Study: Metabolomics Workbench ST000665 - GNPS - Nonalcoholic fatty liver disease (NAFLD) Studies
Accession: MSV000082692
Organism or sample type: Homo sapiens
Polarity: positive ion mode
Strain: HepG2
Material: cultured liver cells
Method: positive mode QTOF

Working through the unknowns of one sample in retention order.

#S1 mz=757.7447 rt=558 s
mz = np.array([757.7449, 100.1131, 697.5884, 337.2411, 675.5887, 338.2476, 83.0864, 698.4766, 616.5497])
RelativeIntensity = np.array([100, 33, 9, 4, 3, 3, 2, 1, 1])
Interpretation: Low-mass fragments fit 100.1131 C6H14N+, 83.0864 C6H11+.

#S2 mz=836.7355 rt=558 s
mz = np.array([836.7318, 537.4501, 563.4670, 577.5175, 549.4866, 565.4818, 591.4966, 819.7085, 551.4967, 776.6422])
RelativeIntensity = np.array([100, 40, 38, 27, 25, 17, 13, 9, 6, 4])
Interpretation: Ion C51H98NO7+, likely [M+NH4]+ of C51H94O7; structure open. Class: Glycerolipids.
Annotated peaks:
- m/z 537.4501 C33H61O5+
- m/z 549.4866 C35H65O4+
- m/z 563.4670 C35H63O5+
- m/z 565.4818 C35H65O5+
- m/z 577.5175 C37H69O4+
- m/z 591.4966 C37H67O5+
- m/z 819.7085 C51H95O7+ loss of NH3
- m/z 836.7318 C51H98NO7+ (precursor)

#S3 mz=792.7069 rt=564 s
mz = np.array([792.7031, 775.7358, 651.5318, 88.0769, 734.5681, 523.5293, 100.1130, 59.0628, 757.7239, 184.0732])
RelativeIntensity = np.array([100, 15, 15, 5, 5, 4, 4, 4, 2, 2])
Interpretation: Ion formula probably C49H94NO6+. The call may need more than this one scan.

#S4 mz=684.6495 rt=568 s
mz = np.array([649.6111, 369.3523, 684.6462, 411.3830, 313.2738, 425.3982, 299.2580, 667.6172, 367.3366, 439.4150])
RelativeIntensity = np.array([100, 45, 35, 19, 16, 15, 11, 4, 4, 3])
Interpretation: Tentative formulas, best first: C42H86NO5+ (92% of fragment height). Under C42H86NO5+: assigned ions: 649.6111 C42H81O4+, 425.3982 C27H53O3+, 411.3830 C26H51O3+, 369.3523 C27H45+, 313.2738 C19H37O3+, 299.2580 C18H35O3+. Neutral losses: H2O + NH3 to 649.6111.

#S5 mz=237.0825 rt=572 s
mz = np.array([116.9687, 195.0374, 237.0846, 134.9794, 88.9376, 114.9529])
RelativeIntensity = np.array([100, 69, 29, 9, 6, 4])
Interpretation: Probably not a sample metabolite as such: calcium adduct ion, CaC8H21O3S+.

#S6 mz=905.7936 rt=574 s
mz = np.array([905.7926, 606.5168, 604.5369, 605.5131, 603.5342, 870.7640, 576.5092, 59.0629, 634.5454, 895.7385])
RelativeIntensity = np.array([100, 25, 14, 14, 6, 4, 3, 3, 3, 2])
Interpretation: Ion formula probably C55H105N2O7+. Another ion of the same compound would help confirm this.
Annotated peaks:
- m/z 634.5454 C39H72NO5+
- m/z 905.7926 C55H105N2O7+ (precursor)

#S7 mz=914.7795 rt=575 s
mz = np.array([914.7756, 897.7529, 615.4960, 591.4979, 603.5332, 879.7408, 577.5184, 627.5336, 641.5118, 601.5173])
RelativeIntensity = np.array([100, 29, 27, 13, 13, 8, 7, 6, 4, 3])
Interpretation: Ion formula probably C57H104NO7+.
Annotated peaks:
- m/z 577.5184 C37H69O4+
- m/z 591.4979 C37H67O5+
- m/z 601.5173 C39H69O4+
- m/z 603.5332 C39H71O4+
- m/z 615.4960 C39H67O5+
- m/z 627.5336 C41H71O4+
- m/z 641.5118 C41H69O5+
- m/z 879.7408 C57H99O6+ loss of H2O + NH3
- m/z 897.7529 C57H101O7+ loss of NH3
- m/z 914.7756 C57H104NO7+ (precursor)

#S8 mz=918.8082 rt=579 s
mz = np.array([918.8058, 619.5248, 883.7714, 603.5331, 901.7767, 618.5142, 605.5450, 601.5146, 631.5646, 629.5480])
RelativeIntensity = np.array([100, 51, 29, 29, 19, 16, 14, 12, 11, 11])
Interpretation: Ion formula probably C57H106NO7+. The selected precursor is its M+2 isotope peak.

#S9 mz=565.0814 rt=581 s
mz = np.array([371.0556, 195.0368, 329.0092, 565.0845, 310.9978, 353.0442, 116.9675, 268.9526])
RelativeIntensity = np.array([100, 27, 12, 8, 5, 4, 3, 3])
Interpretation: Tentative formulas, best first: C27H22N2O8PS+ (100% of fragment height).

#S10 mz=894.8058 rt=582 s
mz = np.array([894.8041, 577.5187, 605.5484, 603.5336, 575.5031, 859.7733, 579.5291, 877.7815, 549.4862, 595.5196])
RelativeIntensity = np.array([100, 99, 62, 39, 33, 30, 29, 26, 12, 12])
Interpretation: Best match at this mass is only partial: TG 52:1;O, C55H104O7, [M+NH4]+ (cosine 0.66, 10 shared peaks). Neutral losses: NH3 to 877.7815, H2O + NH3 to 859.7733.

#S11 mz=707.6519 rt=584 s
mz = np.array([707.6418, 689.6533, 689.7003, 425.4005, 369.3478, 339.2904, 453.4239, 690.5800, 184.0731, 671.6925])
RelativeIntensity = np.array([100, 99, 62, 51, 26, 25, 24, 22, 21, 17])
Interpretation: Ion formula probably C45H87O5+.

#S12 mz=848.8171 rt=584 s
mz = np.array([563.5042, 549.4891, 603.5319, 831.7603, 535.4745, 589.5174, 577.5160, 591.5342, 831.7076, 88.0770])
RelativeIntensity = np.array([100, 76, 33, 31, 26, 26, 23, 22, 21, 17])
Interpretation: Low-mass fragments fit 88.0770 C4H10NO+.

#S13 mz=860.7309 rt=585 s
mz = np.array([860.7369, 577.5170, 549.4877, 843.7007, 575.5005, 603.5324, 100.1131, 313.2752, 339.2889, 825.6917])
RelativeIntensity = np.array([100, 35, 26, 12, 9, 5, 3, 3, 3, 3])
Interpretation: Ion formula probably C53H98NO7+.
Annotated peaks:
- m/z 313.2752 C19H37O3+
- m/z 339.2889 C21H39O3+
- m/z 549.4877 C35H65O4+
- m/z 575.5005 C37H67O4+
- m/z 577.5170 C37H69O4+
- m/z 603.5324 C39H71O4+
- m/z 860.7369 C53H98NO7+ (precursor)

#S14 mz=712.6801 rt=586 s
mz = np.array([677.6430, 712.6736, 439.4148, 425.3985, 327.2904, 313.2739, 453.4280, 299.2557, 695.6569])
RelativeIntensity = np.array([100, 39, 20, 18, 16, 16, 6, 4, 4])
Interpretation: Ion formula probably C44H90NO5+.
Annotated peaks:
- m/z 313.2739 C19H37O3+
- m/z 327.2904 C20H39O3+
- m/z 425.3985 C27H53O3+
- m/z 439.4148 C28H55O3+
- m/z 453.4280 C29H57O3+
- m/z 677.6430 C44H85O4+ loss of H2O + NH3

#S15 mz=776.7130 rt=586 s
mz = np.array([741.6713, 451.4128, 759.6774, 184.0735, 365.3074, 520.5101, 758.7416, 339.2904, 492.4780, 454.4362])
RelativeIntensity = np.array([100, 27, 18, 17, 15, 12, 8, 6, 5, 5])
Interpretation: The ion is C49H94NO5+.

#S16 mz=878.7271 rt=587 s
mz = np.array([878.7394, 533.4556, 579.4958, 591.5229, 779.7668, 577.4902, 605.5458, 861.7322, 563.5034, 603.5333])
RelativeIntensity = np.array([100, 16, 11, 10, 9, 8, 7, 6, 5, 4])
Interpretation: Ion formula probably C56H96NO6+.
Annotated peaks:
- m/z 533.4556 C34H61O4+
- m/z 563.5034 C36H67O4+
- m/z 577.4902 C39H63NO2+•
- m/z 579.4958 C36H67O5+
- m/z 591.5229 C37H69NO4+•
- m/z 603.5333 C39H71O4+

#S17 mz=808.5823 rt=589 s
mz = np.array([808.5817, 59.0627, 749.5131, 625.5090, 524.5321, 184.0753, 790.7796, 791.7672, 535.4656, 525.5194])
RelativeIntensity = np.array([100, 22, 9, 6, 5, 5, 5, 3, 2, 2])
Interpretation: Ion formula probably C44H84NNaO8P+.
Annotated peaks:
- m/z 184.0753 C12H10NO+
- m/z 749.5131 C41H75NaO8P+ loss of C3H9N
- m/z 808.5817 C44H84NNaO8P+ (precursor)

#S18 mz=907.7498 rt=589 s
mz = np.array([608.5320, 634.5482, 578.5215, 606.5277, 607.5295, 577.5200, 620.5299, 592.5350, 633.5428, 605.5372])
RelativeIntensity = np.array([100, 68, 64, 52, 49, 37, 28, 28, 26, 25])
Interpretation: Ion formula probably C57H99N2O6+. Another ion of the same compound would help confirm this.
Annotated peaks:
- m/z 577.5200 C37H69O4+
- m/z 578.5215 C39H66N2O+•
- m/z 606.5277 C41H68NO2+
- m/z 607.5295 C38H71O5+
- m/z 608.5320 C40H68N2O2+•
- m/z 633.5428 C40H73O5+
- m/z 634.5482 C42H70N2O2+•

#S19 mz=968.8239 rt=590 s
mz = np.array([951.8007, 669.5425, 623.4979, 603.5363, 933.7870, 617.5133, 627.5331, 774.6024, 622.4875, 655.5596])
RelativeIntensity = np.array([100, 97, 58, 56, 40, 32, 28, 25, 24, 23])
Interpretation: Ion formula probably C61H110NO7+.
Annotated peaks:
- m/z 603.5363 C39H71O4+
- m/z 617.5133 C39H69O5+
- m/z 627.5331 C41H71O4+
- m/z 669.5425 C43H73O5+
- m/z 933.7870 C61H105O6+ loss of H2O + NH3
- m/z 951.8007 C61H107O7+ loss of NH3

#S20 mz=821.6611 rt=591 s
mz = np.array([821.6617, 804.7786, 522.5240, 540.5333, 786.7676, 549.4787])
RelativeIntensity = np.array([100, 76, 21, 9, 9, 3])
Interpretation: The ion is C51H90NaO6+. Another ion of the same compound would help confirm this.

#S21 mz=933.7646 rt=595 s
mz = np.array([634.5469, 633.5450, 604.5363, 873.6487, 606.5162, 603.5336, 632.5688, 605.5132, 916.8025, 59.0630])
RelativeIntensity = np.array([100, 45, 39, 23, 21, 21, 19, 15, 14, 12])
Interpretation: Ion formula probably C59H101N2O6+. Another ion of the same compound would help confirm this.
Annotated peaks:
- m/z 605.5132 C38H69O5+
- m/z 606.5162 C40H66N2O2+•
- m/z 633.5450 C40H73O5+
- m/z 634.5469 C42H70N2O2+•

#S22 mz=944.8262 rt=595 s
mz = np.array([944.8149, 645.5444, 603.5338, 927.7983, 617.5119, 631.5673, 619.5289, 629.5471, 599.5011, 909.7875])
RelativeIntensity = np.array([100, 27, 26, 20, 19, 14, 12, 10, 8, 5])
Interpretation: Ion C59H110NO7+, likely [M+NH4]+ of C59H106O7; structure open.
Annotated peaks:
- m/z 599.5011 C39H67O4+
- m/z 603.5338 C39H71O4+
- m/z 617.5119 C39H69O5+
- m/z 619.5289 C39H71O5+
- m/z 629.5471 C41H73O4+
- m/z 631.5673 C41H75O4+
- m/z 645.5444 C41H73O5+
- m/z 909.7875 C59H105O6+ loss of H2O + NH3
- m/z 927.7983 C59H107O7+ loss of NH3

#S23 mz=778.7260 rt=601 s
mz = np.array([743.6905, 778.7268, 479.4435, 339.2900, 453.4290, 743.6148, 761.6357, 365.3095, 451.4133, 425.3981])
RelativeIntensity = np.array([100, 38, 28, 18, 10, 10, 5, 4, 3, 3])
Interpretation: Ion C49H96NO5+, likely [M+NH4]+ of C49H92O5; structure open.
Annotated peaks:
- m/z 339.2900 C21H39O3+
- m/z 453.4290 C29H57O3+
- m/z 479.4435 C31H59O3+
- m/z 743.6905 C49H91O4+ loss of H2O + NH3
- m/z 778.7268 C49H96NO5+ (precursor)

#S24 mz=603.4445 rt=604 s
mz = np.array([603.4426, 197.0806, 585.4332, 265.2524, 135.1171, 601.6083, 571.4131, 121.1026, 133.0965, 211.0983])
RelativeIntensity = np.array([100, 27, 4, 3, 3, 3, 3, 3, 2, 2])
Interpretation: Neutral losses: H2O to 585.4332. Low-mass fragments fit 135.1171 C10H15+, 133.0965 C5H13N2O2+.

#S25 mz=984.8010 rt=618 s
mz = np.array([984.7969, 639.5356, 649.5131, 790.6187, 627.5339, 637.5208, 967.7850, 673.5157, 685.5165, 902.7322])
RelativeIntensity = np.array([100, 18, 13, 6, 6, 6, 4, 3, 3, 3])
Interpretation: Ion C64H106NO6+, likely [M+NH4]+ of C64H102O6; structure open.
Annotated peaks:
- m/z 627.5339 C41H71O4+
- m/z 637.5208 C42H69O4+
- m/z 639.5356 C42H71O4+
- m/z 673.5157 C45H69O4+
- m/z 685.5165 C46H69O4+
- m/z 902.7322 C59H98O6+•
- m/z 984.7969 C64H106NO6+ (precursor)

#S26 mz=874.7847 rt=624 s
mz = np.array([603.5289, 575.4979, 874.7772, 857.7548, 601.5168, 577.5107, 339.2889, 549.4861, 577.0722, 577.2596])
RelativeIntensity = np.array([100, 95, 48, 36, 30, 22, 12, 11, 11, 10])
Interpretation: The ion is C55H104NO6+.

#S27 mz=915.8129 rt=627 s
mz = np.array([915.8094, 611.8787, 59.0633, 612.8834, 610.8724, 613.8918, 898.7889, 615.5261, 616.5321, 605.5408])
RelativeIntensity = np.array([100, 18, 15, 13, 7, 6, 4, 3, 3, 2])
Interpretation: Ion formula probably C57H107N2O6+. Another ion of the same compound would help confirm this.

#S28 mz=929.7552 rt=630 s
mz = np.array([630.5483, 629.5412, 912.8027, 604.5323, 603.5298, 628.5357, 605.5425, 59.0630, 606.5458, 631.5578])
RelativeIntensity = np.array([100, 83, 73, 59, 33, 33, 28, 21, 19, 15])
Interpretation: The ion is C59H102NaO6+. Another ion of the same compound would help confirm this.

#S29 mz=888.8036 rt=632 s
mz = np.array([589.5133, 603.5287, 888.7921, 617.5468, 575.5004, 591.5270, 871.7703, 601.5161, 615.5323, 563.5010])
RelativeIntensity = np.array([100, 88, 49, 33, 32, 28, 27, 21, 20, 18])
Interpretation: The ion is C56H106NO6+. A better scan would help confirm this.

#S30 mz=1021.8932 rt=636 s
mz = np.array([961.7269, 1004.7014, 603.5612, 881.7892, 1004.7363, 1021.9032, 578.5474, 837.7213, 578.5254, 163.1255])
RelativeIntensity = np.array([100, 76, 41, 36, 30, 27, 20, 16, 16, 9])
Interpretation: Ion formula probably C65H117N2O6+. Another ion of the same compound would help confirm this.

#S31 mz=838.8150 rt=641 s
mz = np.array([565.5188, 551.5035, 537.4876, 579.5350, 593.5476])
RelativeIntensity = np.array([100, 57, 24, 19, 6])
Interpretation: Ion formula probably C53H108NO5+. Some main peaks are unassigned, so the spectrum may be mixed.

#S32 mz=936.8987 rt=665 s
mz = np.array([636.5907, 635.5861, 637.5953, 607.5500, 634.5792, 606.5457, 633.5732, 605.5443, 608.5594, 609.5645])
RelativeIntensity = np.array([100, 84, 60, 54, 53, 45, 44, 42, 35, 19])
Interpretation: Ion formula probably C59H118NO6+. The call may need more than this one scan.

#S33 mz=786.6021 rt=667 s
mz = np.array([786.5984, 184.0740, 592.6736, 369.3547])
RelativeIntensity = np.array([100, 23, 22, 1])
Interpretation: Ion formula probably C44H85NO8P+.
Annotated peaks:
- m/z 184.0740 C5H15NO4P+
- m/z 369.3547 C27H45+
- m/z 786.5984 C44H85NO8P+ (precursor)

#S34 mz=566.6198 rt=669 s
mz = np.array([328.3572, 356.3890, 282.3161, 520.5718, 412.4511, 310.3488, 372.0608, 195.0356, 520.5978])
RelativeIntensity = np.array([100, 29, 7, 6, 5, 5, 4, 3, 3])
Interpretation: Tentative formulas, best first: C38H80NO+ (57% of fragment height).
